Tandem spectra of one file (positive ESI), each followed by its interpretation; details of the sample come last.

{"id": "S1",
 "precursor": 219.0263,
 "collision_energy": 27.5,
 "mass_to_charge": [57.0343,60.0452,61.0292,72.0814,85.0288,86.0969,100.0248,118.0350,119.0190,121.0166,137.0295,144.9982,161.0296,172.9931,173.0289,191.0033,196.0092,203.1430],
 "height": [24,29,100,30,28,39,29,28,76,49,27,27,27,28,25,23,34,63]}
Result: Fragments with one fitting formula: 85.0288 C4H5O2+.

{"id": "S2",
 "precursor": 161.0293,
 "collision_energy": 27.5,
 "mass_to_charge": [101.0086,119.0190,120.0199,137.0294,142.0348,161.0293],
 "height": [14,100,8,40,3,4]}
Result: Likely magnesium adduct ion: MgC4H9O5+. (p = 0.83).

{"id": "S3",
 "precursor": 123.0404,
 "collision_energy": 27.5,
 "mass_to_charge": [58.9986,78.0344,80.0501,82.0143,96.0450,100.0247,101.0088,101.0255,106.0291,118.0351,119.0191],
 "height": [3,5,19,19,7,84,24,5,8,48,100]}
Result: Likely magnesium adduct ion: MgC4H7N2O+. (p = 0.82).

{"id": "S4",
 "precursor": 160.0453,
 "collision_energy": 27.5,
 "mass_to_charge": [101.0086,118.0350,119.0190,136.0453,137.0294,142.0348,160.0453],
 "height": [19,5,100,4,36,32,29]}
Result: Likely magnesium adduct ion: MgC4H10NO4+. (p = 0.59).

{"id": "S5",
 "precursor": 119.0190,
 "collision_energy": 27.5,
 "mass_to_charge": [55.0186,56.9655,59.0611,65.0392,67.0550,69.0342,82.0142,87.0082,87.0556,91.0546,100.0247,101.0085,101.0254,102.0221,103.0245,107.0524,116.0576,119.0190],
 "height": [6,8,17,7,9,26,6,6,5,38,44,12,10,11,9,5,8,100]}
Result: Mass differences fit H2O to 101.0085.

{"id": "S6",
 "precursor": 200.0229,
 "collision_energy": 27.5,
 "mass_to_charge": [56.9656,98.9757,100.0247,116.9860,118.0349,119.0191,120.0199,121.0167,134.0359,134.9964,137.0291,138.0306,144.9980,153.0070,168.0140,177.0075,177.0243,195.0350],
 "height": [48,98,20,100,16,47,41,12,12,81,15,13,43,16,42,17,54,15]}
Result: Unknown.

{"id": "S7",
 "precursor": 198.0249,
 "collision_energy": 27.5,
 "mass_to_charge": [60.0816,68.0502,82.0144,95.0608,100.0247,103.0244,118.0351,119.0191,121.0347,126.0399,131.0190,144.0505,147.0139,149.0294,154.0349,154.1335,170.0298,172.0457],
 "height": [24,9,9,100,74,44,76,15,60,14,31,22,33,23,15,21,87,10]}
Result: Mass differences fit CO to 170.0298, CO2 to 154.0349.

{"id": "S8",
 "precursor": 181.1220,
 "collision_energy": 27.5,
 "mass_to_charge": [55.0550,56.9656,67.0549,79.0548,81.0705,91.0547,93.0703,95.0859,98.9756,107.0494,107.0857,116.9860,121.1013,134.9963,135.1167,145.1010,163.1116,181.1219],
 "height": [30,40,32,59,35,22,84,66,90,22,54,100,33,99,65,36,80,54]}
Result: C11H17O2+; most likely C11H16O2 as [M+H]+. No structure assigned. (p = 0.75).
Peaks:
- 55.0550 = C4H7+
- 67.0549 = C5H7+
- 79.0548 = C6H7+
- 81.0705 = C6H9+
- 91.0547 = C7H7+
- 93.0703 = C7H9+
- 95.0859 = C7H11+
- 107.0494 = C7H7O+
- 107.0857 = C8H11+
- 121.1013 = C9H13+
- 135.1167 = C10H15+
- 145.1010 = C11H13+
- 163.1116 = C11H15O+
- 181.1219 = C11H17O2+ (precursor)
Chance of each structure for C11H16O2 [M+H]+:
- Dihydroactinidiolide, CC1(C)CCCC2(C)OC(=O)C=C12 (0.09)
- 4-(4-methylpent-3-enyl)-2,3-dihydropyran-6-one, CC(C)=CCCC1=CC(=O)OCC1 (0.07)
- 3-hexyl-5-methylidenefuran-2-one, C=C1C=C(CCCCCC)C(=O)O1 (0.05)
- something else (0.79)

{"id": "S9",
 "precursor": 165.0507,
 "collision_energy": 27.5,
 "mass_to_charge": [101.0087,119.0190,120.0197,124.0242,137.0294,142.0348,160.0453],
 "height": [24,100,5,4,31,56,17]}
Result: Likely magnesium adduct ion: MgC6H9N2O2+. (p = 0.76).

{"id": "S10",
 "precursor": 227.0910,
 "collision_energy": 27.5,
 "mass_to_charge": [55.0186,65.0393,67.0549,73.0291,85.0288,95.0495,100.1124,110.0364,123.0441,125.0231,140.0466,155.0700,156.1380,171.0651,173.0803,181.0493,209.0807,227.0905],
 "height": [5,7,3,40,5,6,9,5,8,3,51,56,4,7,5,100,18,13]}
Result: [M+H]+ of C11H14O5; best candidate, uncertain: COc1cc(C(=O)CCO)cc(OC)c1O. Likely class: Organooxygen compounds. (p = 0.67).
Peaks:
- 55.0186 = C3H3O+
- 65.0393 = C5H5+
- 73.0291 = C3H5O2+
- 85.0288 = C4H5O2+
- 95.0495 = C6H7O+
- 123.0441 = C7H7O2+
- 140.0466 = C7H8O3+•
- 155.0700 = C8H11O3+
- 171.0651 = C8H11O4+
- 173.0803 = C8H13O4+
- 181.0493 = C9H9O4+
- 209.0807 = C11H13O4+
- 227.0905 = C11H15O5+ (precursor)
Chance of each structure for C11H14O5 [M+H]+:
- COc1cc(C(=O)CCO)cc(OC)c1O (0.67)
- something else (0.33)

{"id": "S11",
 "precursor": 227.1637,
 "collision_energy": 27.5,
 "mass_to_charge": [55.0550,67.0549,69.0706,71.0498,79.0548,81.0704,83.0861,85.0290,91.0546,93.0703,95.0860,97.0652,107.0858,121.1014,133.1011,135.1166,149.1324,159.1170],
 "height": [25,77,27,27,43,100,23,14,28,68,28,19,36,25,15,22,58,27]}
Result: C13H23O3+; most likely C13H22O3 as [M+H]+. No structure assigned. Likely class: Fatty Acyls. (p = 0.78).
Peaks:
- 55.0550 = C4H7+
- 67.0549 = C5H7+
- 69.0706 = C5H9+
- 71.0498 = C4H7O+
- 79.0548 = C6H7+
- 81.0704 = C6H9+
- 83.0861 = C6H11+
- 85.0290 = C4H5O2+
- 91.0546 = C7H7+
- 93.0703 = C7H9+
- 95.0860 = C7H11+
- 97.0652 = C6H9O+
- 107.0858 = C8H11+
- 121.1014 = C9H13+
- 133.1011 = C10H13+
- 135.1166 = C10H15+
- 149.1324 = C11H17+
- 159.1170 = C12H15+

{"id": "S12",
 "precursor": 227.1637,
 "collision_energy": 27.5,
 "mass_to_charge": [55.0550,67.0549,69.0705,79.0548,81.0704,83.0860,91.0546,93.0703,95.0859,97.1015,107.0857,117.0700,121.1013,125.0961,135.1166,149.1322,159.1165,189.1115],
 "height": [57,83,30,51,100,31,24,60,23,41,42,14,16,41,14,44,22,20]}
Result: C13H23O3+; most likely C13H22O3 as [M+H]+. No structure assigned. Likely class: Fatty Acyls. (p = 0.77).
Peaks:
- 55.0550 = C4H7+
- 67.0549 = C5H7+
- 69.0705 = C5H9+
- 79.0548 = C6H7+
- 81.0704 = C6H9+
- 83.0860 = C6H11+
- 91.0546 = C7H7+
- 93.0703 = C7H9+
- 95.0859 = C7H11+
- 97.1015 = C7H13+
- 107.0857 = C8H11+
- 117.0700 = C9H9+
- 121.1013 = C9H13+
- 125.0961 = C8H13O+
- 135.1166 = C10H15+
- 149.1322 = C11H17+
- 159.1165 = C12H15+

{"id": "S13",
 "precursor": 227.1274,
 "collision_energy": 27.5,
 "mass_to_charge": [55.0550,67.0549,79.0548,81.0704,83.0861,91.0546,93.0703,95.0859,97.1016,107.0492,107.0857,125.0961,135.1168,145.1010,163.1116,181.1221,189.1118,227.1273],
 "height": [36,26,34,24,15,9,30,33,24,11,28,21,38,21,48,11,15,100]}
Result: C12H19O4+; most likely C12H18O4 as [M+H]+. No structure assigned. (p = 0.88).
Peaks:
- 55.0550 = C4H7+
- 67.0549 = C5H7+
- 79.0548 = C6H7+
- 81.0704 = C6H9+
- 83.0861 = C6H11+
- 91.0546 = C7H7+
- 93.0703 = C7H9+
- 95.0859 = C7H11+
- 97.1016 = C7H13+
- 107.0492 = C7H7O+
- 107.0857 = C8H11+
- 125.0961 = C8H13O+
- 135.1168 = C10H15+
- 145.1010 = C11H13+
- 163.1116 = C11H15O+
- 181.1221 = C11H17O2+
- 189.1118 = C9H17O4+
- 227.1273 = C12H19O4+ (precursor)

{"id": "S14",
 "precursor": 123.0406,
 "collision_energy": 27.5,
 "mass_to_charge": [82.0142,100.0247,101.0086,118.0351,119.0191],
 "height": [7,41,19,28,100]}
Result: Likely magnesium adduct ion: MgC4H7N2O+. (p = 0.82).

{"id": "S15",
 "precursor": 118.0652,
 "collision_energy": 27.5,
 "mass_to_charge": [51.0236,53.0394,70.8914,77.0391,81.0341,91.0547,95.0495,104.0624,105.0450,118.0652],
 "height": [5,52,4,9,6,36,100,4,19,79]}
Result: Best ion formula, uncertain: C8H8N+.

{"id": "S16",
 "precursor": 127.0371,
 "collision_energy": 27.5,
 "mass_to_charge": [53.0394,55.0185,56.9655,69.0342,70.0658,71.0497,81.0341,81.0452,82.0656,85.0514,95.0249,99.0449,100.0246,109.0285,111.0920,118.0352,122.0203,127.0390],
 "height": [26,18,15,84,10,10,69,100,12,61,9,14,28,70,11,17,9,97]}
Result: Fragments with one fitting formula: 81.0452 C4H5N2+, 71.0497 C4H7O+.

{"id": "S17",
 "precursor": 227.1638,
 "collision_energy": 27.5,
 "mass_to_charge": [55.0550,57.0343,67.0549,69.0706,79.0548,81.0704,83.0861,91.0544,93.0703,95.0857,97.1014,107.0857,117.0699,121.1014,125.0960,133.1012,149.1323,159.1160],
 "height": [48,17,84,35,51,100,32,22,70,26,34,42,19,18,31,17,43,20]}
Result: C13H23O3+; most likely C13H22O3 as [M+H]+. No structure assigned. Likely class: Fatty Acyls. (p = 0.77).
Peaks:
- 55.0550 = C4H7+
- 57.0343 = C3H5O+
- 67.0549 = C5H7+
- 69.0706 = C5H9+
- 79.0548 = C6H7+
- 81.0704 = C6H9+
- 83.0861 = C6H11+
- 91.0544 = C7H7+
- 93.0703 = C7H9+
- 95.0857 = C7H11+
- 97.1014 = C7H13+
- 107.0857 = C8H11+
- 117.0699 = C9H9+
- 121.1014 = C9H13+
- 125.0960 = C8H13O+
- 133.1012 = C10H13+
- 149.1323 = C11H17+

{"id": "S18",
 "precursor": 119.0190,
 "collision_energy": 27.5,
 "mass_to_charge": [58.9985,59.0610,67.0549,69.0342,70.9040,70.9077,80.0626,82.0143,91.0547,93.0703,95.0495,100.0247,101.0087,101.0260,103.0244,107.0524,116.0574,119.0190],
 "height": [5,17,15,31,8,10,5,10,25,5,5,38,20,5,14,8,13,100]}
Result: Mass differences fit H2O to 101.0087, C2H4O2 to 58.9985.

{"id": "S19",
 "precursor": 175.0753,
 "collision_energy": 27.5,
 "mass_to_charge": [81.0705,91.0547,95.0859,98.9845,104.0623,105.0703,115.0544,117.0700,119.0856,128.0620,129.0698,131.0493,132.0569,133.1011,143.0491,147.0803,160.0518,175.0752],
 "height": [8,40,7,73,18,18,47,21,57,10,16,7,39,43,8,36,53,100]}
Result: The ion is C11H11O2+. (p = 1.00).
Peaks:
- 91.0547 = C7H7+
- 104.0623 = C8H8+•
- 105.0703 = C8H9+
- 115.0544 = C9H7+
- 117.0700 = C9H9+
- 119.0856 = C9H11+
- 128.0620 = C10H8+•
- 129.0698 = C10H9+
- 131.0493 = C9H7O+
- 132.0569 = C9H8O+•
- 143.0491 = C10H7O+
- 147.0803 = C10H11O+
- 160.0518 = C10H8O2+•
- 175.0752 = C11H11O2+ (precursor)

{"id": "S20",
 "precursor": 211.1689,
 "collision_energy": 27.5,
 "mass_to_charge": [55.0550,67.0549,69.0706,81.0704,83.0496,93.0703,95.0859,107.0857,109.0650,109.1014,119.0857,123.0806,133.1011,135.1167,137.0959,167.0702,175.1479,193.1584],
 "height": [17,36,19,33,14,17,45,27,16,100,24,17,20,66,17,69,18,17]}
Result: C13H23O2+; most likely C13H22O2 as [M+H]+. No structure assigned. (p = 0.81).
Peaks:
- 55.0550 = C4H7+
- 67.0549 = C5H7+
- 69.0706 = C5H9+
- 81.0704 = C6H9+
- 83.0496 = C5H7O+
- 93.0703 = C7H9+
- 95.0859 = C7H11+
- 107.0857 = C8H11+
- 109.0650 = C7H9O+
- 109.1014 = C8H13+
- 123.0806 = C8H11O+
- 133.1011 = C10H13+
- 135.1167 = C10H15+
- 137.0959 = C9H13O+
- 175.1479 = C13H19+
- 193.1584 = C13H21O+

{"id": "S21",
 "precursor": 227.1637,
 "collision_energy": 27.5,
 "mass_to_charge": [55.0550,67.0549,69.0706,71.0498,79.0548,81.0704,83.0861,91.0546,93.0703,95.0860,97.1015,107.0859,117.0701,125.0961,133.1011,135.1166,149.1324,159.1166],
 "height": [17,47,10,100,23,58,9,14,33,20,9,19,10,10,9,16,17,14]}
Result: Tentatively the lipid FA 12:2;O methyl ester (C13H22O3, [M+H]+). (p = 0.59).
Peaks:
- 55.0550 = C4H7+
- 67.0549 = C5H7+
- 69.0706 = C5H9+
- 71.0498 = C4H7O+
- 79.0548 = C6H7+
- 81.0704 = C6H9+
- 83.0861 = C6H11+
- 91.0546 = C7H7+
- 93.0703 = C7H9+
- 95.0860 = C7H11+
- 97.1015 = C7H13+
- 107.0859 = C8H11+
- 117.0701 = C9H9+
- 125.0961 = C8H13O+
- 133.1011 = C10H13+
- 135.1166 = C10H15+
- 149.1324 = C11H17+
- 159.1166 = C12H15+

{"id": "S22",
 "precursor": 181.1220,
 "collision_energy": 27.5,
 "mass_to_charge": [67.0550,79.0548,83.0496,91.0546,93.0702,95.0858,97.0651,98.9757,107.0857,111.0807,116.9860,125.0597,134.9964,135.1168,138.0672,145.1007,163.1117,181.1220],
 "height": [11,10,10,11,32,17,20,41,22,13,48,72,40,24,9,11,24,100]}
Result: C11H17O2+; most likely C11H16O2 as [M+H]+. No structure assigned. (p = 0.74).
Peaks:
- 67.0550 = C5H7+
- 79.0548 = C6H7+
- 83.0496 = C5H7O+
- 91.0546 = C7H7+
- 93.0702 = C7H9+
- 95.0858 = C7H11+
- 97.0651 = C6H9O+
- 107.0857 = C8H11+
- 111.0807 = C7H11O+
- 125.0597 = C7H9O2+
- 135.1168 = C10H15+
- 138.0672 = C8H10O2+•
- 145.1007 = C11H13+
- 163.1117 = C11H15O+
- 181.1220 = C11H17O2+ (precursor)
Chance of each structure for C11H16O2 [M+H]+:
- Dihydroactinidiolide, CC1(C)CCCC2(C)OC(=O)C=C12 (0.09)
- 4-(4-methylpent-3-enyl)-2,3-dihydropyran-6-one, CC(C)=CCCC1=CC(=O)OCC1 (0.07)
- 3-hexyl-5-methylidenefuran-2-one, C=C1C=C(CCCCCC)C(=O)O1 (0.05)
- something else (0.79)

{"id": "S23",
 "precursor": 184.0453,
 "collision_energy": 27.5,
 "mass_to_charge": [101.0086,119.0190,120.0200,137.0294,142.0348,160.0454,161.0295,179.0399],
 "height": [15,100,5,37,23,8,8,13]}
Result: Likely magnesium adduct ion: MgC6H10NO4+. (p = 0.63).

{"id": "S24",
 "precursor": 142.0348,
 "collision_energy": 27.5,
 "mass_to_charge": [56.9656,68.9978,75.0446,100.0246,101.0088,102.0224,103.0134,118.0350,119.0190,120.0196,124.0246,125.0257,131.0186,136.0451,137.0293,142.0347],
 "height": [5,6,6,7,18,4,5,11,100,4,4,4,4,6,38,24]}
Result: Likely magnesium adduct ion: MgC4H8NO3+. (p = 0.95).

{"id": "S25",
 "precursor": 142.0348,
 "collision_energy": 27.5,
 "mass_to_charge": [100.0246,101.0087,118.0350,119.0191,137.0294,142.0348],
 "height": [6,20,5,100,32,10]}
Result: Likely magnesium adduct ion: MgC4H8NO3+. (p = 0.95).

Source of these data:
Study organism: Bombax ceiba
Mass spectrometer: Q Exactive
Data set: Reference metabolome of Bombax ceiba, several tissues, redundant spectra removed
